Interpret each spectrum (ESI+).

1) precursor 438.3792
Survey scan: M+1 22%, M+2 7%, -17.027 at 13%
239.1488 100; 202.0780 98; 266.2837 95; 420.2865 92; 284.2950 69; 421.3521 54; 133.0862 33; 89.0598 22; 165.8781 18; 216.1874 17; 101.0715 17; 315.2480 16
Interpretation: Ion formula probably C23H52NO6+. A better scan would help confirm this. Retention 4.8 min. CE 23.

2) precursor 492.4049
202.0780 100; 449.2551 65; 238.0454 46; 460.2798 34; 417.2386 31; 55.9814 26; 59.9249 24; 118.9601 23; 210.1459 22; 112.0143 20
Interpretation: Ion formula probably C30H54NO4+. A better scan would help confirm this. Retention 4.8 min. CE 23.

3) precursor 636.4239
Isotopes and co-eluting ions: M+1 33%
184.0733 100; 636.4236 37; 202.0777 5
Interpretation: Ion formula probably C32H63NO9P+. Retention 4.9 min. CE 23.
Ranked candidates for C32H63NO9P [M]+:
  CCCCCCCCCCCCCCCC(=O)OCCC(COP(=O)(O)OCC[N+](C)(C)C)OC(=O)CCCCCC=O 11%
  none of these 89%
Peaks:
  184.0733 = C5H15NO4P+
  636.4236 = precursor

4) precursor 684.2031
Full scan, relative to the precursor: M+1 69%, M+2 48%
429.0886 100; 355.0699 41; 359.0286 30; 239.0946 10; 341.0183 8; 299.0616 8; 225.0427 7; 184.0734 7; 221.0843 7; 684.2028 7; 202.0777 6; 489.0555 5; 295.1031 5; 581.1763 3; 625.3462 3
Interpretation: Likely siloxane background ion. Retention 4.8 min. CE 23.

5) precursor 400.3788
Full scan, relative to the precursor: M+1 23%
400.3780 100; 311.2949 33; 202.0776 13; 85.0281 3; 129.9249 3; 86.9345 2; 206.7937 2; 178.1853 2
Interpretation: Ion formula probably C24H50NO3+. Retention 4.8 min. CE 23.
Ranked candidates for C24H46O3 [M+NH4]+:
  Lauric anhydride, CCCCCCCCCCCC(=O)OC(=O)CCCCCCCCCCC 30%
  none of these 70%
Peaks:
  85.0281 = C4H5O2+
  311.2949 = C20H39O2+ (C4H11NO lost)
  400.3780 = precursor

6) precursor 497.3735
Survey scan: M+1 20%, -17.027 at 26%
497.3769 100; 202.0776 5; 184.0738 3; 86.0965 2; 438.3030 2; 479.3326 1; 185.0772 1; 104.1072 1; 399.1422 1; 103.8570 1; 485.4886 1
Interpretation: No confident formula. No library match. Retention 4.9 min. CE 23.

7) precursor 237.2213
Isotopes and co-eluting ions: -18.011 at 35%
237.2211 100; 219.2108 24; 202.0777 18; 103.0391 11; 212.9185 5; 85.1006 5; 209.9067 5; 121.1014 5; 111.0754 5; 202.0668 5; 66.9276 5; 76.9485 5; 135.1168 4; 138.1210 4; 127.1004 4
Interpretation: Ion formula probably C16H29O+. Retention 4.9 min. CE 23.

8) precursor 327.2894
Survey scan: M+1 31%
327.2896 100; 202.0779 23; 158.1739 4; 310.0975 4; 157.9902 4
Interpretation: Ion formula probably C20H39O3+. Another ion of the same compound would help confirm this. Retention 4.9 min. CE 23.

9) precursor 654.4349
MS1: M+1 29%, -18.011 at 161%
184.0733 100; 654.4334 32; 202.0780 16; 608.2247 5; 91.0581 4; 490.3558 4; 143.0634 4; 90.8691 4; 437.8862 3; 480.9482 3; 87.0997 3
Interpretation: Tentative formulas, best first: C32H65NO10P+ 0.37. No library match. Retention 4.8 min. CE 23.

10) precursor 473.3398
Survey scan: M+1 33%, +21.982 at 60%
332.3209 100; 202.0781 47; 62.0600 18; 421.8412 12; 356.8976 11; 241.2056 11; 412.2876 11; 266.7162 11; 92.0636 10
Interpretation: Losses from the precursor: C2H8NO4P to 332.3209. No confident formula. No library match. Retention 4.9 min. CE 23.

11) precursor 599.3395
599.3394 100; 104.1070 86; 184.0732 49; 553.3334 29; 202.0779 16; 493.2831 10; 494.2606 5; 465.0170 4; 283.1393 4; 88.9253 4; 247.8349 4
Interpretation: Losses from the precursor: CH2O2 to 553.3334. No confident formula. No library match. The spectrum may be mixed. Retention 4.9 min. CE 23.

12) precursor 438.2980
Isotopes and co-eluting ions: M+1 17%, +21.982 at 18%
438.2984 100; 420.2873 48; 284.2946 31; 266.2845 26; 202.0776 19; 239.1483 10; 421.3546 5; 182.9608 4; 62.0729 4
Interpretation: Likely the lipid LPE O-16:1 (C21H44NO6P, [M+H]+). Retention 4.9 min. CE 23.
Peaks:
  266.2845 = C18H36N+
  284.2946 = C18H38NO+
  420.2873 = C21H43NO5P+ (H2O lost)
  438.2984 = precursor

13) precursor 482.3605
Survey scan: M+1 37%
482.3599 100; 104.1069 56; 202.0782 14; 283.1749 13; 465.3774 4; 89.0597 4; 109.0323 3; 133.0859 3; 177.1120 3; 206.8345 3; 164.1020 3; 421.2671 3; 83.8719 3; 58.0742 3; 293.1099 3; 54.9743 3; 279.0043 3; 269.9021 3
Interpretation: C24H53NO6P+; most likely C24H52NO6P as [M+H]+. No structure assigned. Likely class: Glycerophospholipids. A better scan would help confirm this. Retention 4.9 min. CE 23.
Peaks:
  104.1069 = C5H14NO+
  482.3599 = precursor

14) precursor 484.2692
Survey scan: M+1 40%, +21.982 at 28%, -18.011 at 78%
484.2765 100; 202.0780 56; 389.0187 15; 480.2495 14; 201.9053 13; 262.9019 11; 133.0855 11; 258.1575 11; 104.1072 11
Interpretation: No confident formula. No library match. Retention 4.9 min. CE 23.

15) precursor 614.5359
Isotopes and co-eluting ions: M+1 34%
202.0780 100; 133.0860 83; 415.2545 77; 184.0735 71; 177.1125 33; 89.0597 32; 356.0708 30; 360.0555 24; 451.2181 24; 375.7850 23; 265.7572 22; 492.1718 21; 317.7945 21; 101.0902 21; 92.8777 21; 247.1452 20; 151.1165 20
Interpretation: No confident formula. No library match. Retention 4.9 min. CE 23.

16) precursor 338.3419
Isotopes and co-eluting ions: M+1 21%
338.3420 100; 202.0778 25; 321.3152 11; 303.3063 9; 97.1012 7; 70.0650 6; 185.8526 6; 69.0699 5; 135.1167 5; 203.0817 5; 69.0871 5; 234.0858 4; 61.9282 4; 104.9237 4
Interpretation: Ion formula C22H44NO+; adduct and structure open. A better scan would help confirm this. Retention 4.9 min. CE 23.

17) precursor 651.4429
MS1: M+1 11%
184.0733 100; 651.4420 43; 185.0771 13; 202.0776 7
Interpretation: Ion formula C33H65NO9P+; adduct and structure open. Likely class: Glycerophospholipids. What was isolated is the M+1 isotope of that ion. Retention 4.8 min. CE 23.

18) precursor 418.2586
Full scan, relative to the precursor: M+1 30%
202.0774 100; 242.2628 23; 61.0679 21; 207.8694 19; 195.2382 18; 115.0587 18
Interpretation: Tentative formulas, best first: C24H36NO5+ 0.17. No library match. Retention 4.8 min. CE 23.

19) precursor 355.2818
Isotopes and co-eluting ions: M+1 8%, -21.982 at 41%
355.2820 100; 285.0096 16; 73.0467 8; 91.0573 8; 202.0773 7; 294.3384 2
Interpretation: Likely siloxane background ion. Retention 4.8 min. CE 23.

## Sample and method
Organism or sample type: Homo sapiens
Mass spectrometer: Thermo Orbitrap Exploris 240
Preparation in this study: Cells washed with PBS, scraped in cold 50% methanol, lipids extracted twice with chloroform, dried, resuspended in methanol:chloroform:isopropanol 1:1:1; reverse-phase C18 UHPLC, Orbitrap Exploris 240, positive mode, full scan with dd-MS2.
Time: 24 hours post infection
Treatment: HCMV infection (TB40/E-GFP)
Material: cultured fibroblast cells
Strain: HFF-hTERT fibroblasts
Sample: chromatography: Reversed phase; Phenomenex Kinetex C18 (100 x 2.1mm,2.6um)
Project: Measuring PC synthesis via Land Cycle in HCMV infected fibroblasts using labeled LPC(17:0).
